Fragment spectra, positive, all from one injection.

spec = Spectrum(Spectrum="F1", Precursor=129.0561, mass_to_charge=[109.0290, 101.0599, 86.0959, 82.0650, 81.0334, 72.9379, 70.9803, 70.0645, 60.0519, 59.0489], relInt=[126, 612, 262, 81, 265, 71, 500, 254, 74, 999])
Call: Neutral losses: CO to 101.0599. By mass alone: 101.0599 C5H9O2+, 81.0334 C5H5O+, 59.0489 C3H7O+. tR 20.9 min.

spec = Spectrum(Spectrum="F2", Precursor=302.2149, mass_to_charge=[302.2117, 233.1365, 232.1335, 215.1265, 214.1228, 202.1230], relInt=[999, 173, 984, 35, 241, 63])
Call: Tentative formulas, best first: C19H28NO2+ 0.82. Top candidate: [M+H]+ of C19H27NO2. Under C19H28NO2+: assigned ions: 232.1335 C14H18NO2+, 214.1228 C14H16NO+, 202.1230 C13H16NO+. tR 20.8 min.

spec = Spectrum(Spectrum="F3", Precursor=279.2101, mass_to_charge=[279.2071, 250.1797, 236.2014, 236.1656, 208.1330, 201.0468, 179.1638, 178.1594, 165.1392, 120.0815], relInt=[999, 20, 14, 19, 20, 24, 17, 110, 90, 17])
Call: Neutral losses: HNCO to 236.2014. Tentative formulas, best first: C16H27N2O2+ 0.60. Top candidate: [M+H]+ of C16H26N2O2. Under C16H27N2O2+: assigned ions: 250.1797 C15H24NO2+, 236.2014 C15H26NO+, 236.1656 C14H22NO2+, 208.1330 C12H18NO2+, 178.1594 C12H20N+, 165.1392 C10H17N2+, 120.0815 C8H10N+. tR 20.9 min.

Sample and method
Acquired on: maXis
Preparation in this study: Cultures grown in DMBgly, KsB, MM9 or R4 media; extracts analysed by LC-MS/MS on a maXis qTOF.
Run details: medium: MM9; run type: medium control
Title: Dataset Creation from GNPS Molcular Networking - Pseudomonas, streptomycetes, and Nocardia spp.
